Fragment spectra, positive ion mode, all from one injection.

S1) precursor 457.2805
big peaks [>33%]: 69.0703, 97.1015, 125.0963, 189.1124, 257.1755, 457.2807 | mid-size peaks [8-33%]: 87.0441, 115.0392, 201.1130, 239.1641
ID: Tentative composition C24H41O8+. Estimated probability 0.70. Eluted at 349 s.
Assigned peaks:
457.2807 = precursor
257.1755 = C14H25O4+
239.1641 = C14H23O3+
201.1130 = C10H17O4+
189.1124 = C9H17O4+
125.0963 = C8H13O+
115.0392 = C5H7O3+
97.1015 = C7H13+
87.0441 = C4H7O2+
69.0703 = C5H9+
Ranked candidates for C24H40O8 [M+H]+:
CC1(C)COC(=O)CCCCCCCC(=O)OCC(C)(C)COC(=O)CCCC(=O)OC1 (in silico) 0.10
other 0.90

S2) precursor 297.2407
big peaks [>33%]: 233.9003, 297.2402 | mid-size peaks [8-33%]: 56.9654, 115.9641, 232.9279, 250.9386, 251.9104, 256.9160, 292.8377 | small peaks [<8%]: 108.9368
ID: Likely inorganic or metal-containing ion. Estimated probability 0.80. Eluted at 359 s.

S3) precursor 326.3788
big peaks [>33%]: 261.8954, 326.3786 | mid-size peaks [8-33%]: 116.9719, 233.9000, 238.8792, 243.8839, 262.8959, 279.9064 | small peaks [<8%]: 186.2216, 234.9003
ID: Tentative composition C22H48N+. Much of the strong signal is not assigned to this ion. Eluted at 360 s.

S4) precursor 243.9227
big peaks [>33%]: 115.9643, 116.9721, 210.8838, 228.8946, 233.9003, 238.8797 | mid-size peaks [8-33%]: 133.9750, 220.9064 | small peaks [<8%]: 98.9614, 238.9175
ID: Likely inorganic or metal-containing ion. Estimated probability 0.80. Eluted at 369 s.

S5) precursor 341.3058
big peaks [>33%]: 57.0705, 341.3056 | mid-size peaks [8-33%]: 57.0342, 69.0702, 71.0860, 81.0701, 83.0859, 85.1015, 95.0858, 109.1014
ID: Likely the lipid MG 18:0 (C21H42O4, [M+H-H2O]+). Estimated probability 0.81. Eluted at 408 s.
Assigned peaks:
341.3056 = precursor
109.1014 = C8H13+
95.0858 = C7H11+
85.1015 = C6H13+
83.0859 = C6H11+
81.0701 = C6H9+
71.0860 = C5H11+
69.0702 = C5H9+
57.0705 = C4H9+
57.0342 = C3H5O+

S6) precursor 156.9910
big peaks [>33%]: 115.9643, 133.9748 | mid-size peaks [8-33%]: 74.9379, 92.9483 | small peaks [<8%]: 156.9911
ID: Likely inorganic or metal-containing ion. Estimated probability 0.80. Eluted at 418 s.

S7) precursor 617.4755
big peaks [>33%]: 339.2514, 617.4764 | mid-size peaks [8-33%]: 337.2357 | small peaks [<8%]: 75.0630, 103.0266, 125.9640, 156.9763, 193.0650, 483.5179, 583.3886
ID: Tentative composition C36H66NaO6+. Estimated probability 0.66. Eluted at 432 s.
Assigned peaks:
617.4764 = precursor
339.2514 = C18H36NaO4+
337.2357 = C18H34NaO4+

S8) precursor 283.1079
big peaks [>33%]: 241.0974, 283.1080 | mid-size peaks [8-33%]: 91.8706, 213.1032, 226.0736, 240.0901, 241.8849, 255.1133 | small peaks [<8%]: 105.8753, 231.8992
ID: Tentative composition C16H15N2O3+. The call may need more than this one scan. Estimated probability 0.81. Eluted at 433 s.
Assigned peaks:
283.1080 = precursor
255.1133 = C15H15N2O2+ (loss of CO)
241.0974 = C14H13N2O2+ (loss of C2H2O)
240.0901 = C14H12N2O2+•
226.0736 = C13H10N2O2+•
213.1032 = C13H13N2O+ (loss of C3H2O2)

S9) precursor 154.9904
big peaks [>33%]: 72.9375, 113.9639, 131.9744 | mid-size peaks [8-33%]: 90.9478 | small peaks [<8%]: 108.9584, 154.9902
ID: Likely inorganic or metal-containing ion. Estimated probability 0.80. Eluted at 436 s.

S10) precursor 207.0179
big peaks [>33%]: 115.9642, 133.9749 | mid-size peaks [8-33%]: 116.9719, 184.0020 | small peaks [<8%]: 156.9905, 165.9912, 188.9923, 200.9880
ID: Likely inorganic or metal-containing ion. This scan alone may not settle the call. Estimated probability 0.78. Eluted at 467 s.

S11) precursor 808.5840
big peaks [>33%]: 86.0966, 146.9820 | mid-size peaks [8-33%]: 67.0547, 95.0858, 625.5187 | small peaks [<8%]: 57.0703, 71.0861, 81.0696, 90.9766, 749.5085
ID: C44H84NNaO8P+; most likely C44H84NO8P as [M+Na]+. No structure assigned. Class: Glycerophospholipids. Estimated probability 0.81. Eluted at 613 s.
Assigned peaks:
749.5085 = C41H75NaO8P+ (loss of C3H9N)
146.9820 = C2H5NaO4P+
95.0858 = C7H11+
86.0966 = C5H12N+
81.0696 = C6H9+
71.0861 = C5H11+
67.0547 = C5H7+
57.0703 = C4H9+

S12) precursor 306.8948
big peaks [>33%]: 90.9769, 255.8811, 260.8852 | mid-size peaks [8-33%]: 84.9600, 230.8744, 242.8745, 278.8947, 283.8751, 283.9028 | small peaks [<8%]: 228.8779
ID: Likely inorganic or metal-containing ion. Estimated probability 0.80. Eluted at 614 s.

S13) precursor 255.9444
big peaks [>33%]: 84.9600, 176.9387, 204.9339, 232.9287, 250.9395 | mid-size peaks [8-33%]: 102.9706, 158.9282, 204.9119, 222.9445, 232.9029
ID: Likely inorganic or metal-containing ion. Estimated probability 0.80. Eluted at 616 s.

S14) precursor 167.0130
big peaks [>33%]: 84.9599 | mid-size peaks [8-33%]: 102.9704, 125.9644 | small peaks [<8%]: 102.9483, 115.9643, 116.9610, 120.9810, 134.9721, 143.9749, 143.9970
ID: Likely inorganic or metal-containing ion. Estimated probability 0.80. Eluted at 617 s.

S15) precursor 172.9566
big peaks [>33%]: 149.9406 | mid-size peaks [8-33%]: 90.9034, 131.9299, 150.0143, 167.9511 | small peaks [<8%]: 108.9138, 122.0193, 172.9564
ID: Likely inorganic or metal-containing ion. Estimated probability 0.80. Eluted at 618 s.

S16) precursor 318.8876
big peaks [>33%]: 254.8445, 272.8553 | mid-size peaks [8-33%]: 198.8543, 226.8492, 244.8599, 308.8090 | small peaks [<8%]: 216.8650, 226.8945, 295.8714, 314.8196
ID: Likely inorganic or metal-containing ion. Estimated probability 0.80. Eluted at 620 s.

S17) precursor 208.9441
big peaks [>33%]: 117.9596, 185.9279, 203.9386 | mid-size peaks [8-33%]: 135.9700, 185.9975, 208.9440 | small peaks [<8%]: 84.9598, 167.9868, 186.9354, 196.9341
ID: Likely inorganic or metal-containing ion. Estimated probability 0.80. Eluted at 622 s.

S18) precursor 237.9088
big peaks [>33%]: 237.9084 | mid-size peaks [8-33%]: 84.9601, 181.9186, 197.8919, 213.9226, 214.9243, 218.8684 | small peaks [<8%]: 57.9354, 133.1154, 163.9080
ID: Likely inorganic or metal-containing ion. Estimated probability 0.65. Eluted at 624 s.

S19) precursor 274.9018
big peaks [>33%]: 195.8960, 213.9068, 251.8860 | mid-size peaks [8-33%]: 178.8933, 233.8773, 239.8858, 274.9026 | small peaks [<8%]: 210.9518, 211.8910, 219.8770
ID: Likely inorganic or metal-containing ion. Estimated probability 0.80. Eluted at 624 s.

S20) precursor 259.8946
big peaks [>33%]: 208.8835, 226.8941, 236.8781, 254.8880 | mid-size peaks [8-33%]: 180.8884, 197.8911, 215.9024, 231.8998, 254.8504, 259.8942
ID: Likely inorganic or metal-containing ion. Estimated probability 0.80. Eluted at 633 s.

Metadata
Organism: Homo sapiens
MS platform: Q Exactive
Time: 14 days after diet start
Material: blood serum
Clinical group: rheumatoid arthritis
Treatment: Rox diet
Study: Pilot Data - Human Rheumatoid arthritis
MassIVE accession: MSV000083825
